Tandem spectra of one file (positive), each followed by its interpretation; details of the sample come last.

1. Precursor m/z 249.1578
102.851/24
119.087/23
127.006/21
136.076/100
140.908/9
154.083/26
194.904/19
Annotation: Ion formula C12H22N2NaO2+; adduct and structure open. This scan alone may not settle the call. It comes off at 2.6 min.
Fragment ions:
  154.083: C6H13NNaO2+ loss of C6H9N
  136.076: C8H10NO+

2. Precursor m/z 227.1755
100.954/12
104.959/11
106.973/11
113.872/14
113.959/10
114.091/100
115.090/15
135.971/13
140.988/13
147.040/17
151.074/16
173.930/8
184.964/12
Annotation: Ion formula C12H23N2O2+; adduct and structure open. This scan alone may not settle the call. Some main peaks are unassigned, so the spectrum may be mixed. It comes off at 2.6 min.

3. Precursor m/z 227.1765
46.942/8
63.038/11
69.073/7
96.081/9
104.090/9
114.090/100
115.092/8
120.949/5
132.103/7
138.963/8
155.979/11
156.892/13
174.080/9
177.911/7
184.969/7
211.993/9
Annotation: Ion formula C12H23N2O2+; adduct and structure open. This scan alone may not settle the call. It comes off at 2.7 min.
Fragment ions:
  132.103: C6H14NO2+ loss of C6H9N
  114.090: C6H12NO+
  96.081: C6H10N+

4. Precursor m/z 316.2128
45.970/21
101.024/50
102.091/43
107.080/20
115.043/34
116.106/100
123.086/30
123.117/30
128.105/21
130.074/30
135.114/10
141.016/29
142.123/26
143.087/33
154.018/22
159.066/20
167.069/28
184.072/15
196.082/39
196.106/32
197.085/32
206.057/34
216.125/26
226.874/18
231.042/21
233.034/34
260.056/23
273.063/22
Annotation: Ion formula probably C16H30NO5+. It comes off at 2.9 min.
Fragment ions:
  216.125: C10H18NO4+
  167.069: C9H11O3+
  159.066: C7H11O4+
  142.123: C8H16NO+
  141.016: C6H5O4+
  128.105: C7H14NO+
  123.117: C9H15+
  116.106: C6H14NO+
  102.091: C5H12NO+
  101.024: C4H5O3+

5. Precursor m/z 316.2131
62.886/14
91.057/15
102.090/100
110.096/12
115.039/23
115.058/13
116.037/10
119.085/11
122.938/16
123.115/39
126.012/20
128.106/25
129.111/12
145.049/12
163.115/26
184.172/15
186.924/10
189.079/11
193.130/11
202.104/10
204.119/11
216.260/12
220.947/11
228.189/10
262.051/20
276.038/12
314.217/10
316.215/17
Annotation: Ion formula probably C16H30NO5+. This scan alone may not settle the call. It comes off at 3.0 min.
Fragment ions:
  202.104: C9H16NO4+
  145.049: C6H9O4+
  128.106: C7H14NO+
  123.115: C9H15+
  119.085: C9H11+
  115.039: C5H7O3+
  110.096: C7H12N+
  102.090: C5H12NO+
Possible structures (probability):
  COC(=O)CCC(=O)OCCN1C(C)(C)CC(O)CC1(C)C as [M+H]+: 0.10
  CCC=CC[N+](C)(CCOC)CCOC(=O)CCC(=O)OC as [M]+: 0.05
  COC(=O)CCC(=O)OCCN1C(C)(C)CCC(O)C1(C)C as [M+H]+: 0.03
  other: 0.82

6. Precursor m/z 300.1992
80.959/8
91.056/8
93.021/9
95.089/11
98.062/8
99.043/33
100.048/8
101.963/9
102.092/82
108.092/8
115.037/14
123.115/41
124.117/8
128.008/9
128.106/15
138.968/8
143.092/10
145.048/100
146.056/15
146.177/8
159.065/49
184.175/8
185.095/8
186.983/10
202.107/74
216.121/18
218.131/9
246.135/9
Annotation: Reads as magnesium adduct ion (MgC12H31NO4Na+). It comes off at 3.1 min.

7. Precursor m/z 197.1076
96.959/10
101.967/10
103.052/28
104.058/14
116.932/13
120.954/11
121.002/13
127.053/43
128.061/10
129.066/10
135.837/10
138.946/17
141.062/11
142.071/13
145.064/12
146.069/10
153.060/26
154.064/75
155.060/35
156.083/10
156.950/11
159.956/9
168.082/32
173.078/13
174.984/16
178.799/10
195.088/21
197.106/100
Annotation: Ion C13H13N2+, likely [M+H]+ of C13H12N2; structure open. It comes off at 3.1 min.

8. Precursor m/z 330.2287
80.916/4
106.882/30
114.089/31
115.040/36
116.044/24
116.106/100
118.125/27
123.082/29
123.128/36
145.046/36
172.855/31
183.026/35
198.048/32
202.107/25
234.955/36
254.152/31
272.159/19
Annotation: Ion formula C17H32NO5+; adduct and structure open. This scan alone may not settle the call. Some main peaks are unassigned, so the spectrum may be mixed. It comes off at 3.1 min.

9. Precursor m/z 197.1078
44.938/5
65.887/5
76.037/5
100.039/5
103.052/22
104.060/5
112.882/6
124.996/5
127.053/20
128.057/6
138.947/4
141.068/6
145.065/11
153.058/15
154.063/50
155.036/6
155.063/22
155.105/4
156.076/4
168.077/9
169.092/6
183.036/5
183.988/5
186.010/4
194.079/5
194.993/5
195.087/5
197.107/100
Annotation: Ion formula probably C13H13N2+. It comes off at 3.2 min.
Fragment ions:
  197.107: C13H13N2+ (precursor)
  154.063: C11H8N+ loss of C2H5N
  141.068: C11H9+ loss of C2H4N2
  127.053: C10H7+ loss of C3H6N2
  103.052: C8H7+ loss of C5H6N2
Possible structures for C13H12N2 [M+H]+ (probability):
  2-naphthalen-2-yl-4,5-dihydro-1H-imidazole, c1ccc2cc(C3=NCCN3)ccc2c1: 0.38
  2-naphthalen-1-yl-4,5-dihydro-1H-imidazole, c1ccc2c(C3=NCCN3)cccc2c1: 0.04
  other: 0.58

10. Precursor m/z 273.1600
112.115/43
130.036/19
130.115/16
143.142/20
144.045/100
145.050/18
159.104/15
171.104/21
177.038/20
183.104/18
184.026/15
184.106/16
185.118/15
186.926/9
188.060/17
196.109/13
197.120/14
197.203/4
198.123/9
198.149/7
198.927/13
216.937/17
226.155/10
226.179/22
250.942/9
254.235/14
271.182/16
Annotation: Ion formula C16H21N2O2+; adduct and structure open. This scan alone may not settle the call. Some main peaks are unassigned, so the spectrum may be mixed. It comes off at 3.2 min.

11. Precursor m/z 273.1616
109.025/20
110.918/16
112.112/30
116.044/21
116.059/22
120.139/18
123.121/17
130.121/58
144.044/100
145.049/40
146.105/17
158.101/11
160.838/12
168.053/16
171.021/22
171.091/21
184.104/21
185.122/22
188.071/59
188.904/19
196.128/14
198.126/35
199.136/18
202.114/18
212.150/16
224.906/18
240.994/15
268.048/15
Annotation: Tentatively 2-piperidin-1-ylethyl 1H-indole-3-carboxylate, O=C(OCCN1CCCCC1)c1c[nH]c2ccccc12 (C16H20N2O2, [M+H]+). It comes off at 3.3 min.

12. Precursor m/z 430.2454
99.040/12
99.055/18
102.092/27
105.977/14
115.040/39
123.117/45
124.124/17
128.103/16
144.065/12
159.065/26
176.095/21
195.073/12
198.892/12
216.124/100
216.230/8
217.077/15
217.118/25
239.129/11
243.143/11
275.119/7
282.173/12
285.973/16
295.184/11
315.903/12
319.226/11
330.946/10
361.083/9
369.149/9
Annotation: [M+H]+ of C21H35NO8, probably COC(=O)CCC(=O)OCCN1C(C)(C)CC(OC(=O)CCC(=O)OC)CC1(C)C. This scan alone may not settle the call. It comes off at 3.4 min.
Fragment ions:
  319.226: C20H31O3+
  239.129: C13H19O4+
  216.230: C13H30NO+
  216.124: C10H18NO4+
  159.065: C7H11O4+ (piece *CCOC(=O)CCC(=O)OC)
  144.065: C6H10NO3+
  123.117: C9H15+
  115.040: C5H7O3+ (piece *C(=O)CCC(=O)OC)
  105.977: CNO5+
  102.092: C5H12NO+
Possible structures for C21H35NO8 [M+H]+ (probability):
  COC(=O)CCC(=O)OCCN1C(C)(C)CC(OC(=O)CCC(=O)OC)CC1(C)C: 0.72
  other: 0.28

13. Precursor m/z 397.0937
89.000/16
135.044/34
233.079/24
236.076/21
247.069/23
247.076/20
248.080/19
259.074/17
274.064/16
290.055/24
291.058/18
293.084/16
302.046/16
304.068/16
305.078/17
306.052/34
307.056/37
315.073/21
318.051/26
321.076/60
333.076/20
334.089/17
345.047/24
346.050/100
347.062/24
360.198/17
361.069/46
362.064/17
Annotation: Ion formula probably C21H17O8+. It comes off at 3.8 min.
Fragment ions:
  361.069: C21H13O6+ loss of 2 H2O
  333.076: C20H13O5+ loss of CH2O2 + H2O
  321.076: C19H13O5+ loss of C2H4O3
  307.056: C18H11O5+ loss of C3H6O3
  305.078: C19H13O4+ loss of C2H4O4
  259.074: C18H11O2+
  247.076: C17H11O2+
  233.079: C13H13O4+
  135.044: C8H7O2+
Possible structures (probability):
  Adriamycinone, COc1cccc2c1C(=O)c1c(O)c3c(c(O)c1C2=O)CC(O)(C(=O)CO)CC3O as [M+H-H2O]+: 0.30
  COc1cccc2c1C(=O)c1c(O)c3c(c(O)c1C2=O)C=C(C(=O)CO)CC3O as [M+H]+: 0.04
  other: 0.66

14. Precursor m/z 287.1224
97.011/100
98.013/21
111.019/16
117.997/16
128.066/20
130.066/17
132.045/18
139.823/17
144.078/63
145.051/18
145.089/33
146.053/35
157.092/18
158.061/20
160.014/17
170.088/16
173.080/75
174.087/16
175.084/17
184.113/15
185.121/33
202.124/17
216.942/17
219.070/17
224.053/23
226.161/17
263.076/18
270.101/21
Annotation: [M+H]+ of C16H18N2OS, probably 1-[5-(thiophen-2-ylmethoxy)-1H-indol-3-yl]propan-2-amine, CC(N)Cc1c[nH]c2ccc(OCc3cccs3)cc12. Some main peaks are unassigned, so the spectrum may be mixed. It comes off at 3.9 min.

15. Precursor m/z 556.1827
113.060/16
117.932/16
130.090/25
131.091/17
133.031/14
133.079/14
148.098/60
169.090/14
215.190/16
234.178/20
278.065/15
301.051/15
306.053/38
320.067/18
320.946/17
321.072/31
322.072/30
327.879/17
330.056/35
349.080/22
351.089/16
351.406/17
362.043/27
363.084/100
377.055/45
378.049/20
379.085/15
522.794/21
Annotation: Ion formula probably C28H30NO11+. It comes off at 4.0 min.
Fragment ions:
  379.085: C21H15O7+
  378.049: C16H12NO10+
  363.084: C21H15O6+
  322.072: C18H12NO5+
  321.072: C19H13O5+
  278.065: C13H12NO6+
  148.098: C6H14NO3+
  113.060: C6H9O2+
Possible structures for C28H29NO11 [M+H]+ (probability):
  Baumycin C1, COc1cccc2c1C(=O)c1c(O)c3c(c(O)c1C2=O)CC(O)(C(C)=O)CC3OC1CC(NC=O)C(O)C(C)O1: 0.38
  other: 0.62

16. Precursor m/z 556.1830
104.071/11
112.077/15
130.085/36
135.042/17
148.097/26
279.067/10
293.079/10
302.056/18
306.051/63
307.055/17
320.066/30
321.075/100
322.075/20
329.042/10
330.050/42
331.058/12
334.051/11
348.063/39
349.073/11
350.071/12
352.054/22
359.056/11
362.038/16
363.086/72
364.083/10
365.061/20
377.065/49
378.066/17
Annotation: Ion C28H30NO11+, likely [M+H]+ of C28H29NO11; structure open. This scan alone may not settle the call. It comes off at 4.0 min.
Fragment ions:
  377.065: C21H13O7+
  365.061: C20H13O7+
  363.086: C21H15O6+
  359.056: C14H15O11+
  350.071: C12H16NO11+
  331.058: C20H11O5+
  322.075: C11H16NO10+
  321.075: C19H13O5+
  293.079: C18H13O4+
  148.097: C6H14NO3+
  135.042: C8H7O2+
  130.085: C6H12NO2+
  112.077: C6H10NO+
  104.071: C4H10NO2+
Possible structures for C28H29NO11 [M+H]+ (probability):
  Baumycin C1, COc1cccc2c1C(=O)c1c(O)c3c(c(O)c1C2=O)CC(O)(C(C)=O)CC3OC1CC(NC=O)C(O)C(C)O1: 0.24
  other: 0.76

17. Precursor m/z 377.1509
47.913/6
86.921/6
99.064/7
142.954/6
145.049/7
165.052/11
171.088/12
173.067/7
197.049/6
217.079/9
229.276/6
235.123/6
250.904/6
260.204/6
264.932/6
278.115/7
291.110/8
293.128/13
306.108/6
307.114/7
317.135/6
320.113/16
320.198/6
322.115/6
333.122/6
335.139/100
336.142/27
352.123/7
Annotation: [M+H]+ of C22H20N2O4, probably CCc1cc2c(=O)c(-c3nc4ccccc4n3C)c(C)oc2cc1OC(C)=O. It comes off at 4.1 min.
Fragment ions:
  335.139: C20H19N2O3+ loss of C2H2O
  333.122: C20H17N2O3+ loss of C2H4O
  306.108: C19H16NO3+ loss of C3H5NO
  293.128: C18H17N2O2+ loss of C4H4O2
  291.110: C18H15N2O2+ loss of C4H6O2
  278.115: C18H16NO2+ loss of C4H5NO2
  235.123: C16H15N2+
  165.052: C9H9O3+
  145.049: C6H9O4+
Possible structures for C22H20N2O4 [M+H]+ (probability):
  CCc1cc2c(=O)c(-c3nc4ccccc4n3C)c(C)oc2cc1OC(C)=O: 0.83
  other: 0.17

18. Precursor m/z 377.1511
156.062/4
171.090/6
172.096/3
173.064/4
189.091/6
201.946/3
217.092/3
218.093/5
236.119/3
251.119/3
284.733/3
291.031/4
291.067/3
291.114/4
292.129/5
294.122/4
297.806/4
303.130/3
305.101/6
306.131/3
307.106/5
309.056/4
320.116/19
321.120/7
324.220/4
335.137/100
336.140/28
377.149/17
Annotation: [M+H]+ of C22H20N2O4, probably CCc1cc2c(=O)c(-c3nc4ccccc4n3C)c(C)oc2cc1OC(C)=O. It comes off at 4.1 min.
Fragment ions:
  377.149: C22H21N2O4+ (precursor)
  335.137: C20H19N2O3+ loss of C2H2O
  307.106: C18H15N2O3+ loss of C4H6O
  291.114: C18H15N2O2+ loss of C4H6O2
  189.091: C12H13O2+
  171.090: C11H11N2+
Possible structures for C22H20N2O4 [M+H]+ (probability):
  CCc1cc2c(=O)c(-c3nc4ccccc4n3C)c(C)oc2cc1OC(C)=O: 0.83
  other: 0.17

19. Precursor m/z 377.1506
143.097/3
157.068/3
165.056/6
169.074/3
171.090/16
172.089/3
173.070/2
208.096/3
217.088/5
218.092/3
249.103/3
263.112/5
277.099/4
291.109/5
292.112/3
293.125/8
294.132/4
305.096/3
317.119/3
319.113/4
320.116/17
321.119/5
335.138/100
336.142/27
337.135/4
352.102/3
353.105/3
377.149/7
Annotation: [M+H]+ of C22H20N2O4; a weak lead is CCc1cc2c(=O)c(-c3nc4ccccc4n3C)c(C)oc2cc1OC(C)=O or something close to it. Likely class: Benzopyrans. It comes off at 4.1 min.
Fragment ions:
  377.149: C22H21N2O4+ (precursor)
  335.138: C20H19N2O3+ loss of C2H2O
  293.125: C18H17N2O2+ loss of C4H4O2
  291.109: C18H15N2O2+ loss of C4H6O2
  171.090: C11H11N2+
  165.056: C9H9O3+
Possible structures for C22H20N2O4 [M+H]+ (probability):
  CCc1cc2c(=O)c(-c3nc4ccccc4n3C)c(C)oc2cc1OC(C)=O: 0.24
  other: 0.76

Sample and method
Instrument: maXis
Study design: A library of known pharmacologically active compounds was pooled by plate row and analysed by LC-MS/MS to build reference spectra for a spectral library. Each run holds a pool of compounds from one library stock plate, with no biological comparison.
Run details: dose: 10 µM; extract: methanol; run type: standard
Project: NIH Pharmacologically Active Library
